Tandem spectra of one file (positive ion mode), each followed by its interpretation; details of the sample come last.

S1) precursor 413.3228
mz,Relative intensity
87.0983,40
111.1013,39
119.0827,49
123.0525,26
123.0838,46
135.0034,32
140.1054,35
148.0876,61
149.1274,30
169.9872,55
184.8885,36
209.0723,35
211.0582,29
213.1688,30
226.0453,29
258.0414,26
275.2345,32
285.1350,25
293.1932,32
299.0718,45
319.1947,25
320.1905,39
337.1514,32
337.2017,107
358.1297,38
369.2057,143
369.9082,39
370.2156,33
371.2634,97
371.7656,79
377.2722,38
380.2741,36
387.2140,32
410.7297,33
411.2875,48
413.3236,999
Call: Tentative composition C22H46NaO5+. Another ion of the same compound would help confirm this. Observed at 10.5 min.

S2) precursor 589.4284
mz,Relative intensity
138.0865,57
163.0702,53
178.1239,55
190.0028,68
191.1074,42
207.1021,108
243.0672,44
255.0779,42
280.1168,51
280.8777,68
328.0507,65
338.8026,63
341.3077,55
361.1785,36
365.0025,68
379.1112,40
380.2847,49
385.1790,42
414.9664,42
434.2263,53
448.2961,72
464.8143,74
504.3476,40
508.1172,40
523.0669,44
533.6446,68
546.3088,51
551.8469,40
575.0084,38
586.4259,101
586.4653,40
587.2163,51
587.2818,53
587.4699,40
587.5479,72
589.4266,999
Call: Tentative composition C30H62NaO9+. Another ion of the same compound would help confirm this. Observed at 10.4 min.

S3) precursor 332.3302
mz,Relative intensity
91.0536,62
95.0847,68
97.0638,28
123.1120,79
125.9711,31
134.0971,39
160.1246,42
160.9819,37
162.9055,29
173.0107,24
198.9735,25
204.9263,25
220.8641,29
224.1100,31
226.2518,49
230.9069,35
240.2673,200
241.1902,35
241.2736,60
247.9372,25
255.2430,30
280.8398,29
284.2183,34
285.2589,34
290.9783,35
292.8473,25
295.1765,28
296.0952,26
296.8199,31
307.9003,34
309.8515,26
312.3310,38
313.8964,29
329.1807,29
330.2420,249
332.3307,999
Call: Tentative composition C23H42N+. Observed at 9.0 min.

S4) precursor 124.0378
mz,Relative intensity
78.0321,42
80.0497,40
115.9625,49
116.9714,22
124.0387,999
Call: Tentative composition C6H6NO2+. Observed at 10.7 min.

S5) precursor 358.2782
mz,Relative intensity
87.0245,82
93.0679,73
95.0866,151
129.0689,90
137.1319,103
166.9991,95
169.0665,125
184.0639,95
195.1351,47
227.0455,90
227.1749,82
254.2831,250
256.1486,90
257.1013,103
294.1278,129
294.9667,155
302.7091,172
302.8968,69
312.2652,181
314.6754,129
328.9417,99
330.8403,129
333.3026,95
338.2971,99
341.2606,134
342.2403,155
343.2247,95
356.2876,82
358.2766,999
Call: Small ions: 137.1319 C10H17+, 129.0689 C10H9+. No formula scored well. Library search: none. Observed at 10.2 min.

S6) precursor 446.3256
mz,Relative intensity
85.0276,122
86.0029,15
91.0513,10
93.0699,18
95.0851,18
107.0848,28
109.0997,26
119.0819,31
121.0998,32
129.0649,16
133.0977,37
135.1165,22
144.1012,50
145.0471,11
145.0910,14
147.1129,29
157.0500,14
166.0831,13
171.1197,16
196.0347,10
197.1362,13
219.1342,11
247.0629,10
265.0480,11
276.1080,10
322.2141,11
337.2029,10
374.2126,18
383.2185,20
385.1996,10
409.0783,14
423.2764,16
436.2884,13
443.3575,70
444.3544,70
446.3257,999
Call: Ion formula C27H44NO4+; adduct and structure open. Observed at 8.1 min.

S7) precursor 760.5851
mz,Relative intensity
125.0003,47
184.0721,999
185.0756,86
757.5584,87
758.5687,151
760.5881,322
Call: Likely formula C42H82NO8P ([M+H]+, ion C42H83NO8P+). Likely class: Glycerophospholipids. Confidence 0.92. Observed at 10.2 min.
Annotated peaks: m/z 184.0721 C5H15NO4P+; m/z 760.5881 precursor

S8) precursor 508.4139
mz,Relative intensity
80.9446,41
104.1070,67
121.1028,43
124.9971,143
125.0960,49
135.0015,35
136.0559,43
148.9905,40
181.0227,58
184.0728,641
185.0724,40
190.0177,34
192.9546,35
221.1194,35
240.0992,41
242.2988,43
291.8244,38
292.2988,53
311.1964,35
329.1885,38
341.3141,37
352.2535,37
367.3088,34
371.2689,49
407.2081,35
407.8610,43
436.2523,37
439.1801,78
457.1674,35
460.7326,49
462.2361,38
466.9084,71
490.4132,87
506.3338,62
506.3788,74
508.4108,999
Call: Small ions: 125.0960 C8H13O+, 104.1070 C5H14NO+. No formula scored well. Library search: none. Observed at 9.6 min.

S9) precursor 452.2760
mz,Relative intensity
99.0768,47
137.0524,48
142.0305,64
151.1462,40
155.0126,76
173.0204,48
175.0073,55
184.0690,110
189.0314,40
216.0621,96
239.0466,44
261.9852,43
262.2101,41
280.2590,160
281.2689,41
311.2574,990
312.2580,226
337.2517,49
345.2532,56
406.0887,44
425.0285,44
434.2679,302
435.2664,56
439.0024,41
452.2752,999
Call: Ion formula C21H43NO7P+; adduct and structure open. Likely class: Glycerophospholipids. A better scan would help confirm this. Confidence 0.94. Observed at 7.9 min.
Annotated peaks: m/z 151.1462 C11H19+; m/z 173.0204 C3H10O6P+; m/z 216.0621 C5H15NO6P+; m/z 311.2574 C19H35O3+; m/z 345.2532 C19H38O3P+; m/z 452.2752 precursor

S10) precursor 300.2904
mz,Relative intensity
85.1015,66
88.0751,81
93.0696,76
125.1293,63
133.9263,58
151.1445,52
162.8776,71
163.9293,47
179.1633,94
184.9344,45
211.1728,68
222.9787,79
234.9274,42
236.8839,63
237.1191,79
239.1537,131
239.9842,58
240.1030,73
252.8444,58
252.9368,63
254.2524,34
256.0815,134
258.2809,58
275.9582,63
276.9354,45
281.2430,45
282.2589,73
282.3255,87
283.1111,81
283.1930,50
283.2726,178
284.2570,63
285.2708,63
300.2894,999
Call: Tentative composition C18H38NO2+. A better scan would help confirm this. Observed at 9.6 min.

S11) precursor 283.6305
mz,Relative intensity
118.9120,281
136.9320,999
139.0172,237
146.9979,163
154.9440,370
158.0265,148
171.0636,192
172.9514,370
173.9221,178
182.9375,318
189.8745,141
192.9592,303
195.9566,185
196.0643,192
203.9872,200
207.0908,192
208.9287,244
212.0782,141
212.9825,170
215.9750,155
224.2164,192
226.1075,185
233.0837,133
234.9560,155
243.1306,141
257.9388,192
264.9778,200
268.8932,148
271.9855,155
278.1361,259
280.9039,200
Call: Reads as inorganic or metal-containing ion. Confidence 0.65. Observed at 8.4 min.

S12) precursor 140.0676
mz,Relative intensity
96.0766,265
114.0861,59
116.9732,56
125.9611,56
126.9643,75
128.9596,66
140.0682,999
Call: Tentative composition C5H11NNaO2+. Another ion of the same compound would help confirm this. Observed at 11.0 min.

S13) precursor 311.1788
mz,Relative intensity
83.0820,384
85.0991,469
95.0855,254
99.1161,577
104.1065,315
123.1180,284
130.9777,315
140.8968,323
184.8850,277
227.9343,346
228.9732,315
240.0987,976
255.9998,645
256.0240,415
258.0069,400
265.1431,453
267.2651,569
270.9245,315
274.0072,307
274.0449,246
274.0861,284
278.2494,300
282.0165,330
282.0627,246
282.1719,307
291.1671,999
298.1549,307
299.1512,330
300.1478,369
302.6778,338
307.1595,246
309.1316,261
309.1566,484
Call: Small ions: 104.1065 C5H14NO+, 99.1161 C7H15+, 95.0855 C7H11+. No formula scored well. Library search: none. Observed at 9.3 min.

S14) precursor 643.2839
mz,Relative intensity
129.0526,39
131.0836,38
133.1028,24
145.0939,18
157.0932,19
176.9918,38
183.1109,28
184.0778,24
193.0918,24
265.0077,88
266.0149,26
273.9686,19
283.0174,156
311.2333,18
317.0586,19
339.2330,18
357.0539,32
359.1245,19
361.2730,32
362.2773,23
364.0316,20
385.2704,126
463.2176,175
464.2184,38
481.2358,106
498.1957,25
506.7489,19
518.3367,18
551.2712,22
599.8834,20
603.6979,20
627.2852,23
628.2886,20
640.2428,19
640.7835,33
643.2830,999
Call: Tentatively the lipid LPI 20:4 (C29H49O12P, [M+Na]+). Confidence 0.57. Observed at 8.3 min.
Annotated peaks: m/z 176.9918 C3H7NaO5P+; m/z 283.0174 C6H13NaO9P+; m/z 359.1245 C16H24O7P+; m/z 361.2730 C23H37O3+; m/z 463.2176 C23H37NaO6P+; m/z 498.1957 C22H36NaO9P+•; m/z 643.2830 precursor

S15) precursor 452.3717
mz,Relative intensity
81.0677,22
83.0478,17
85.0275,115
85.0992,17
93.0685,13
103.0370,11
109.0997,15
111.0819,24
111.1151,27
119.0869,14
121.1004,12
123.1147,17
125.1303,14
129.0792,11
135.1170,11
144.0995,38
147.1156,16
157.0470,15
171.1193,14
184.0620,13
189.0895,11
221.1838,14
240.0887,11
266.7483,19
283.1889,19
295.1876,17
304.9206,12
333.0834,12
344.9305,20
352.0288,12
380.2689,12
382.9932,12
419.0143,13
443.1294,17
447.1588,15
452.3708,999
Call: Ion formula C27H50NO4+; adduct and structure open. Observed at 9.2 min.

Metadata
Organism or sample type: Mus musculus
Acquired on: maXis
Health: autism spectrum disorder model
Title: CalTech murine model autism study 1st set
